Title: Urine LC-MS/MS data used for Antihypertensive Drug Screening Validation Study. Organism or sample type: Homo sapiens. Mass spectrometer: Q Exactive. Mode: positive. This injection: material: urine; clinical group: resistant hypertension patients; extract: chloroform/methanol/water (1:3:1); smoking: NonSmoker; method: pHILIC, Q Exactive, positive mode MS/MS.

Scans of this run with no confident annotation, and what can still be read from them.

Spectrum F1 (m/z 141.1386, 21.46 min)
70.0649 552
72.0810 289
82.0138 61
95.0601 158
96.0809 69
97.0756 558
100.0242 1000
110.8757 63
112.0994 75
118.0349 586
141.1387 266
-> Low-mass fragments fit 97.0756 C5H9N2+, 96.0809 C6H10N+, 72.0810 C4H10N+, 70.0649 C4H8N+.

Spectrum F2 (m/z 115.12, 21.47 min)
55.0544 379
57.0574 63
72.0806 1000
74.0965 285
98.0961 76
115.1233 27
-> No confident match or formula.

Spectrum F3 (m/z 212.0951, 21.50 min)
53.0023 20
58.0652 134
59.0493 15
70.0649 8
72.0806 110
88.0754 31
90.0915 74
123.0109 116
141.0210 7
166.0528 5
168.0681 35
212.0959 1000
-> Low-mass fragments fit 90.0915 C4H12NO+, 88.0754 C4H10NO+, 72.0806 C4H10N+, 70.0649 C4H8N+, 59.0493 C3H7O+, 58.0652 C3H8N+.

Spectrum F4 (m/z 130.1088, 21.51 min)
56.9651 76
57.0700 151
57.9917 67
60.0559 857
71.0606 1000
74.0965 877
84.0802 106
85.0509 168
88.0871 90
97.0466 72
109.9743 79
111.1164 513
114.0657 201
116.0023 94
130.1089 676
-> Low-mass fragments fit 88.0871 C3H10N3+, 84.0802 C5H10N+, 74.0965 C4H12N+, 71.0606 C3H7N2+, 57.0700 C4H9+.

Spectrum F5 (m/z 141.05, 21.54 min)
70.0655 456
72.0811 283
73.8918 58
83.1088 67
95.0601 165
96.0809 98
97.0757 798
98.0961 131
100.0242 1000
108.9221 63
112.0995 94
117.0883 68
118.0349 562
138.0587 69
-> Not annotated.

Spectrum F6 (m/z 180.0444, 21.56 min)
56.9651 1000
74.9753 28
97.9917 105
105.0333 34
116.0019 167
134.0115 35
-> Reads as calcium adduct ion (CaC6H10N3O+). (p = 0.90)

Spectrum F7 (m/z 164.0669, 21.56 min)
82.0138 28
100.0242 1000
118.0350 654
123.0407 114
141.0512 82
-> Reads as magnesium adduct ion (MgC6H10N3O+). (p = 0.56)

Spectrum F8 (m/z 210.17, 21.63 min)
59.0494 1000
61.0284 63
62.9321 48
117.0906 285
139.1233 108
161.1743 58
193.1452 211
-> Low-mass fragments fit 139.1233 C8H15N2+.

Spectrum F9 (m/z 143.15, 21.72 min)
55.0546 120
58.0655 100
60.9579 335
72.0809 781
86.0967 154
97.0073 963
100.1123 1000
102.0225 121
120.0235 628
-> Possibly a dimer of the ion at 72.0809.

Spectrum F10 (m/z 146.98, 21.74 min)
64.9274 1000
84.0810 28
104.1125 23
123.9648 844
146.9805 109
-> Reads as inorganic or metal-containing ion. (p = 0.80)

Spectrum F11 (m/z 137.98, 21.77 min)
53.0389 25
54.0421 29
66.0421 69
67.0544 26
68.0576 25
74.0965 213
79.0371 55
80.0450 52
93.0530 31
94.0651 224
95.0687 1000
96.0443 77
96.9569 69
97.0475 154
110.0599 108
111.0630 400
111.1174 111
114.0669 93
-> No confident match or formula.

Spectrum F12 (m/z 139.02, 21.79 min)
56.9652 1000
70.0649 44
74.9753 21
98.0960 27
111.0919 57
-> Reads as inorganic or metal-containing ion. A better scan would help confirm this. (p = 0.78)

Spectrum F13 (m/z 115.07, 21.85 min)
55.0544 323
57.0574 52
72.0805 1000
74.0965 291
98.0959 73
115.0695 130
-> No confident match or formula.

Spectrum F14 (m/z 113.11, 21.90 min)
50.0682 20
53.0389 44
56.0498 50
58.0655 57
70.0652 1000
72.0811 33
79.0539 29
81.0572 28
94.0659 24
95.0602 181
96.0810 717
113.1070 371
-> No confident match or formula.

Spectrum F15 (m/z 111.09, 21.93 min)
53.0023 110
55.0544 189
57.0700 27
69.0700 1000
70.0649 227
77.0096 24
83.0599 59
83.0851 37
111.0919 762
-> Low-mass fragments fit 83.0599 C4H7N2+, 70.0649 C4H8N+, 69.0700 C5H9+, 55.0544 C4H7+.

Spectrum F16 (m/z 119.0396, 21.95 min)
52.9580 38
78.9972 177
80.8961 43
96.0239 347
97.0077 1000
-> Reads as aluminium adduct ion (AlC2H8N2O2+). (p = 0.83)

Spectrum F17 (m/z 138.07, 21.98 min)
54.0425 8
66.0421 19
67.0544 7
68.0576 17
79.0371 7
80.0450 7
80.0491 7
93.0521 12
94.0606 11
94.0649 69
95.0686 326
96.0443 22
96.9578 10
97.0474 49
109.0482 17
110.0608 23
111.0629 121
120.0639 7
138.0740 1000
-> Unassigned.

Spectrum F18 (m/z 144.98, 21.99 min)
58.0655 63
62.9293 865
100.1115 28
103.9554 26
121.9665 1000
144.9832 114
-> Reads as inorganic or metal-containing ion. (p = 0.80)

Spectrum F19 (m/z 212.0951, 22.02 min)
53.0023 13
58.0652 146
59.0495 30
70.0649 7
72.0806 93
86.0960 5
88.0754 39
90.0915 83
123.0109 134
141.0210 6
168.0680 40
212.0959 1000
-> Low-mass fragments fit 90.0915 C4H12NO+, 88.0754 C4H10NO+, 72.0806 C4H10N+, 70.0649 C4H8N+, 59.0495 C3H7O+, 58.0652 C3H8N+.
